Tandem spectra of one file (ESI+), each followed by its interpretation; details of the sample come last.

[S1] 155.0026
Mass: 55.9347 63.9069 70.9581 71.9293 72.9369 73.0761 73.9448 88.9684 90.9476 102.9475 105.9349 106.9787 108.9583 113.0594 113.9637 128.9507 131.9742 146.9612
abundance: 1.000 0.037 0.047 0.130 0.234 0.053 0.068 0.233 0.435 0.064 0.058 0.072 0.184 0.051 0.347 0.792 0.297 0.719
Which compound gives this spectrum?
Likely inorganic or metal-containing ion. tR 0.8 min.

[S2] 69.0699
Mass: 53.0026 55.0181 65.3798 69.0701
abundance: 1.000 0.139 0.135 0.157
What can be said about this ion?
Ion formula C5H9+; adduct and structure open. Another ion of the same compound would help confirm this. tR 0.8 min.

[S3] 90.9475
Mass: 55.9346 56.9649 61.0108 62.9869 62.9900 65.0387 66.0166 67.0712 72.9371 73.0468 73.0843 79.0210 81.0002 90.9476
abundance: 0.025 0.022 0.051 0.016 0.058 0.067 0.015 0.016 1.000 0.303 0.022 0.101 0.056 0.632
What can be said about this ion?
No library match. No confident formula. Mass differences fit H2O to 72.9371. tR 0.8 min.

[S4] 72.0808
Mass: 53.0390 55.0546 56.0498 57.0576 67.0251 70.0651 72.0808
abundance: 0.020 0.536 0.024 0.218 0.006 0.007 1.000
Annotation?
C4H10N+; most likely C4H9N as [M+H]+. No structure assigned. tR 0.9 min.
Structure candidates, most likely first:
Pyrrolidine, C1CCNC1 as [M+H]+ (0.12)
1-amino-2-methylpropan-2-ol, CC(C)(O)CN as [M+H-H2O]+ (0.05)
none of these (0.83)
Assigned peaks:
55.0546: C4H7+
56.0498: C3H6N+
72.0808: precursor

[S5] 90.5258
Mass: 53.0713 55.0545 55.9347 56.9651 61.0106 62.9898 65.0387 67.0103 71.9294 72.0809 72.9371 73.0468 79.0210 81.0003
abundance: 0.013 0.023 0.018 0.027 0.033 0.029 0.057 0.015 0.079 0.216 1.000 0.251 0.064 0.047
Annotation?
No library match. No confident formula. tR 0.9 min.

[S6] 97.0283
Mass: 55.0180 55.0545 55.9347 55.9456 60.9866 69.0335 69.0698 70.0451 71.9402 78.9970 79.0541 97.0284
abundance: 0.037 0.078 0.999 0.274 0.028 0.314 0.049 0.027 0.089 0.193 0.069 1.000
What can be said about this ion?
Best ion formula, uncertain: C5H5O2+. tR 0.9 min.

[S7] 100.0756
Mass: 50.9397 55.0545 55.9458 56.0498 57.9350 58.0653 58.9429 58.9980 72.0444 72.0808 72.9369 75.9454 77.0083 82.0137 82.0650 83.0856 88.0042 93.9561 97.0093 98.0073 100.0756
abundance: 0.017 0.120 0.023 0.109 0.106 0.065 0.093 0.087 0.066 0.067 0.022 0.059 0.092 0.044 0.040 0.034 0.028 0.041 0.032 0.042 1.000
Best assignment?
Ion formula C5H10NO+; adduct and structure open. tR 0.9 min.

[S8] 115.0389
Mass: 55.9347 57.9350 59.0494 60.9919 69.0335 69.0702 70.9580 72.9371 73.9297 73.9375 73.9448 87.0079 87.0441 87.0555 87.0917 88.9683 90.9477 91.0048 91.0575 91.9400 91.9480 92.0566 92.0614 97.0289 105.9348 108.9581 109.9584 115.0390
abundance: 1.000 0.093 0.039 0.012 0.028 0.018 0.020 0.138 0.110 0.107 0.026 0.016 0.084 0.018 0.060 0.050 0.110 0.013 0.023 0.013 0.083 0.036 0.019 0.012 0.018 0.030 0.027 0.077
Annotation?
Ion formula C5H7O3+; adduct and structure open. This scan alone may not settle the call. Much of the strong signal is not assigned to this ion. tR 0.9 min.

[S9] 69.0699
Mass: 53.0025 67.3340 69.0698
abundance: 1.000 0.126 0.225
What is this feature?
Best ion formula, uncertain: C5H9+. This scan alone may not settle the call. tR 0.9 min.

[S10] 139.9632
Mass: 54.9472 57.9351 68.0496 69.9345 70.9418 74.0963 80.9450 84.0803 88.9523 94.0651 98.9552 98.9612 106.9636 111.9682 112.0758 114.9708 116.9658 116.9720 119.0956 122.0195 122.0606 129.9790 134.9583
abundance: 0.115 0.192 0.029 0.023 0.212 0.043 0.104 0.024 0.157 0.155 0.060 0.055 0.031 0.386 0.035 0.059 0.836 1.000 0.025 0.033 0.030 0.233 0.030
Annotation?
Likely inorganic or metal-containing ion. tR 0.9 min.

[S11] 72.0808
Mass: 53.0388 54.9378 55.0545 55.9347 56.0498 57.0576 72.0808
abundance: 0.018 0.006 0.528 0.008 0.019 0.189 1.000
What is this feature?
C4H10N+; most likely C4H9N as [M+H]+. No structure assigned. tR 1.0 min.
Structure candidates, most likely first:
Pyrrolidine, C1CCNC1 as [M+H]+ (0.12)
1-amino-2-methylpropan-2-ol, CC(C)(O)CN as [M+H-H2O]+ (0.05)
none of these (0.83)
Assigned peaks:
55.0545: C4H7+
72.0808: precursor

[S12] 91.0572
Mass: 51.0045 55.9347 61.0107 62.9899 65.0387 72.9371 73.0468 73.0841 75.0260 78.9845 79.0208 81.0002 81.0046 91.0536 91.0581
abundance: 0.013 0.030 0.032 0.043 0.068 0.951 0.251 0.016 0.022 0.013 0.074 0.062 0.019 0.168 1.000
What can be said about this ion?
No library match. No confident formula. Mass differences fit H2O to 73.0468. tR 1.0 min.

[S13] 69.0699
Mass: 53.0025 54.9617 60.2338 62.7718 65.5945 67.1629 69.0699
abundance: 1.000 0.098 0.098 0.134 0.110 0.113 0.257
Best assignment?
Best ion formula, uncertain: C5H9+. This scan alone may not settle the call. tR 1.0 min.

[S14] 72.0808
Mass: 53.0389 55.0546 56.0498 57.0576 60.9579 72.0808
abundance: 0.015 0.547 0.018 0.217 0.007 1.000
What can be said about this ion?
C4H10N+; most likely C4H9N as [M+H]+. No structure assigned. tR 1.1 min.
Structure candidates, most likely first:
Pyrrolidine, C1CCNC1 as [M+H]+ (0.25)
1-amino-2-methylpropan-2-ol, CC(C)(O)CN as [M+H-H2O]+ (0.05)
none of these (0.70)
Assigned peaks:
55.0546: C4H7+
72.0808: precursor

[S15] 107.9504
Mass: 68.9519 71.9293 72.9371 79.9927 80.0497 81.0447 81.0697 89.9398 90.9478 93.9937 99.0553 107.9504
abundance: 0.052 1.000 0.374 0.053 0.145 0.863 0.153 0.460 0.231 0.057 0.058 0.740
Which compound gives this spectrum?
Likely inorganic or metal-containing ion. tR 1.1 min.

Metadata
Species: Homo sapiens
Preparation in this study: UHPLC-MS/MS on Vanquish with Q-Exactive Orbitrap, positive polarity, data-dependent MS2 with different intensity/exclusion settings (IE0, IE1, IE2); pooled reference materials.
Material: plasma
Method: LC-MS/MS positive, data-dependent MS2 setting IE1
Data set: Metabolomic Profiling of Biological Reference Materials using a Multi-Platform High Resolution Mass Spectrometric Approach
